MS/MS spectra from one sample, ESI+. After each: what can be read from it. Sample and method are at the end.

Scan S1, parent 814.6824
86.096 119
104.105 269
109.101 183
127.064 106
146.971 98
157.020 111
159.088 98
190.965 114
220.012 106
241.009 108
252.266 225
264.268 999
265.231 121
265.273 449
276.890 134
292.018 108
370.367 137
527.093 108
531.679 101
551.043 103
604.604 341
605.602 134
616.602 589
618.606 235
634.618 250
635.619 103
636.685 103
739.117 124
Neutral losses: C6H12O6 to 634.618. Fragments with one fitting formula: 109.101 C8H13+, 86.096 C5H12N+. No confident formula. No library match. RT 6.1 min.

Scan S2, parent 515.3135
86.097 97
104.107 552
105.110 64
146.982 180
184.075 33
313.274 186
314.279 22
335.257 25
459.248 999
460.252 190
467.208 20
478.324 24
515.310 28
Fragments with one fitting formula: 104.107 C5H14NO+, 86.097 C5H12N+. Commonly read as 104.107 (choline), though other structures fit. No confident formula. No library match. RT 6.2 min.

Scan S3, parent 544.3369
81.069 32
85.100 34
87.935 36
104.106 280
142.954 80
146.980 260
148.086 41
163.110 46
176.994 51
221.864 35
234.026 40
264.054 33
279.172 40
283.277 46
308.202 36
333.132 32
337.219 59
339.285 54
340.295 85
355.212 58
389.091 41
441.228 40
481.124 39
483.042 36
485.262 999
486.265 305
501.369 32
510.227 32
A weak lead: LPC 18:1, C26H52NO7P, [M+Na]+. RT 6.3 min.
Peak assignments: 163.110 C9H16NaO+; 339.285 C19H40NaO3+; 485.262 C23H43NaO7P+ (C3H9N lost)

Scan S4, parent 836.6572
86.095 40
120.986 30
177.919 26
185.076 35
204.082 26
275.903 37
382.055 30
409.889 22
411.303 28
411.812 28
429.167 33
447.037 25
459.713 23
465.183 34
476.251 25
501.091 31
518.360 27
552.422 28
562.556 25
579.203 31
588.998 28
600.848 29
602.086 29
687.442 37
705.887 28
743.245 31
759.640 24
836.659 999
The ion is C47H91NNaO9+. Another ion of the same compound would help confirm this. RT 6.4 min.

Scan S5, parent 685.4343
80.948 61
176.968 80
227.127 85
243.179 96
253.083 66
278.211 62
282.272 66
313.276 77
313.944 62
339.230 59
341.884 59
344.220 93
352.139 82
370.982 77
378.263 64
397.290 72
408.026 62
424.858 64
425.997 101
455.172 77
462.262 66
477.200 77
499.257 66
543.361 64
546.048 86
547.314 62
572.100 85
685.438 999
Best ion formula, uncertain: C42H63NaO4P+. Another ion of the same compound would help confirm this. RT 6.5 min.

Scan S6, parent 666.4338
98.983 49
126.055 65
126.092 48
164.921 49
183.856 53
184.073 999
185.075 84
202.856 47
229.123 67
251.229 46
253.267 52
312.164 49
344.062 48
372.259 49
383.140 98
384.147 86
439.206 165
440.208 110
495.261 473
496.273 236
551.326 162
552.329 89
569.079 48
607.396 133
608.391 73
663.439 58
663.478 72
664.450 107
Likely formula C33H64NO10P ([M+H]+, ion C33H65NO10P+). Likely class: Glycerophospholipids. RT 6.6 min.
Peak assignments: 98.983 H4O4P+; 126.055 C6H8NO2+; 126.092 C7H12NO+; 184.073 C5H15NO4P+; 229.123 C15H17O2+; 552.329 C26H51NO9P+; 607.396 C31H60O9P+ (C2H5NO lost); 608.391 C30H59NO9P+ (C3H6O lost)

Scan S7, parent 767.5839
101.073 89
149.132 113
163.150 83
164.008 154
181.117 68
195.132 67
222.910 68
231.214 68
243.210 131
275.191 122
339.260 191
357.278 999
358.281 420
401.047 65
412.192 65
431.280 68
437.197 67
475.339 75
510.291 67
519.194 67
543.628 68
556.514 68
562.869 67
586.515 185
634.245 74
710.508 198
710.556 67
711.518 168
Likely formula C48H78O7 ([M+H]+, ion C48H79O7+). Likely class: Steroids and steroid derivatives. RT 6.6 min.
Peak assignments: 149.132 C11H17+; 243.210 C18H27+; 357.278 C24H37O2+; 431.280 C26H39O5+; 475.339 C29H47O5+; 710.508 C44H70O7+•; 711.518 C44H71O7+ (C4H8 lost)

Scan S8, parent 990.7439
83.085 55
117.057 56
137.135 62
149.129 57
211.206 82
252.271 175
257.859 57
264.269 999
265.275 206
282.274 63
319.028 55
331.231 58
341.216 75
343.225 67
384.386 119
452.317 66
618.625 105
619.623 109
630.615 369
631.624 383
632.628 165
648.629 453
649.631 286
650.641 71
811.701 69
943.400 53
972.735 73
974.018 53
Best ion formula, uncertain: C54H104NO14+. Likely class: Sphingolipids. RT 6.7 min.
Peak assignments: 83.085 C6H11+; 211.206 C14H27O+; 264.269 C18H34N+; 341.216 C15H33O8+; 343.225 C22H31O3+; 384.386 C24H50NO2+; 452.317 C29H42NO3+; 630.615 C42H80NO2+; 648.629 C42H82NO3+; 650.641 C42H84NO3+; 811.701 C49H95O8+; 972.735 C54H102NO13+ (H2O lost)

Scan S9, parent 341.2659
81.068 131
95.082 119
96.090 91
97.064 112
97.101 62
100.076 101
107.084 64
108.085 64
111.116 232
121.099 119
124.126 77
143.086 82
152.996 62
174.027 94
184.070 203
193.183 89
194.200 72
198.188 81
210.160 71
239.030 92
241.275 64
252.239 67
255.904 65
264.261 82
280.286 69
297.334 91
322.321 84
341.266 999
Fragments with one fitting formula: 97.101 C7H13+. No confident formula. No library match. RT 6.7 min.

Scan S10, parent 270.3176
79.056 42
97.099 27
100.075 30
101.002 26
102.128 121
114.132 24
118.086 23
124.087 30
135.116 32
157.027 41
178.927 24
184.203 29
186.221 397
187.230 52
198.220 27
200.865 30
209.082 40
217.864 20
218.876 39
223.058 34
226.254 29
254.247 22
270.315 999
Fragments with one fitting formula: 102.128 C6H16N+. No confident formula. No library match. RT 6.8 min.

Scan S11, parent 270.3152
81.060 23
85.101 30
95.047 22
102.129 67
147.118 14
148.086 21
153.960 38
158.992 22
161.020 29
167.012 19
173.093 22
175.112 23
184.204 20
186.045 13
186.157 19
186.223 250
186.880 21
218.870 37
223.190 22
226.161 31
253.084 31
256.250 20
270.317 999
Best ion formula, uncertain: C18H40N+. RT 6.8 min.

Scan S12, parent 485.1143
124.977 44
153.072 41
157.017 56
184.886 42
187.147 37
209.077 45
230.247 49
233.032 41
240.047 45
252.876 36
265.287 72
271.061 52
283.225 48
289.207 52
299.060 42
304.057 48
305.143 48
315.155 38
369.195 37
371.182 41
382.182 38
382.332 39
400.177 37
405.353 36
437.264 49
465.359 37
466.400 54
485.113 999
Best ion formula, uncertain: C23H21F3N2NaO3S+. Another ion of the same compound would help confirm this. RT 6.8 min.

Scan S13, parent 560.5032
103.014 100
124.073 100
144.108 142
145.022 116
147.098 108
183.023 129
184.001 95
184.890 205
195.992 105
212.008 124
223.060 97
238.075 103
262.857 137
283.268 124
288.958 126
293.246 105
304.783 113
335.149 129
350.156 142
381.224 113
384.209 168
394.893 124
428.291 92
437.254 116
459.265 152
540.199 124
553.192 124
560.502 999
The ion is C34H67NNaO3+. Another ion of the same compound would help confirm this. Much of the strong signal is not assigned to this ion. RT 6.8 min.

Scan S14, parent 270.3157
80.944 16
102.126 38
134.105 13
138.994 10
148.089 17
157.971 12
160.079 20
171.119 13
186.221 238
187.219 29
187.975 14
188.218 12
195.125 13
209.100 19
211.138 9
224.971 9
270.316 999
The ion is C18H40N+. Likely class: Organonitrogen compounds. A better scan would help confirm this. RT 6.9 min.
Peak assignments: 186.221 C12H28N+ (C6H12 lost); 270.316 C18H40N+ (precursor)

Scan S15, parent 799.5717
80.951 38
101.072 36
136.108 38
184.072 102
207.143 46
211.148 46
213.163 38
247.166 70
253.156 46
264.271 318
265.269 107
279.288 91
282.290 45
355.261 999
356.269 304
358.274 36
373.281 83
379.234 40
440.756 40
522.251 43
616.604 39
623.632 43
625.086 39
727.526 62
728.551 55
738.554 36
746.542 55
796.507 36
Best ion formula, uncertain: C48H79O9+. A better scan would help confirm this. RT 6.9 min.

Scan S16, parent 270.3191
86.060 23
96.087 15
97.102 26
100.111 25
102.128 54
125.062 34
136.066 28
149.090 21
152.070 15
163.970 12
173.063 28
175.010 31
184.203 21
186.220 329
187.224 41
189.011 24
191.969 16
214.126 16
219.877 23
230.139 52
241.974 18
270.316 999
No confident formula. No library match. RT 6.9 min.

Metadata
Mass spectrometer: maXis
Study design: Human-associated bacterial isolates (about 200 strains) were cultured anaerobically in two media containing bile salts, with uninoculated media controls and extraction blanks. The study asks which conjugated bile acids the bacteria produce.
Run type: medium control
Time: 72 h anaerobic incubation
Extract: methanol
Method: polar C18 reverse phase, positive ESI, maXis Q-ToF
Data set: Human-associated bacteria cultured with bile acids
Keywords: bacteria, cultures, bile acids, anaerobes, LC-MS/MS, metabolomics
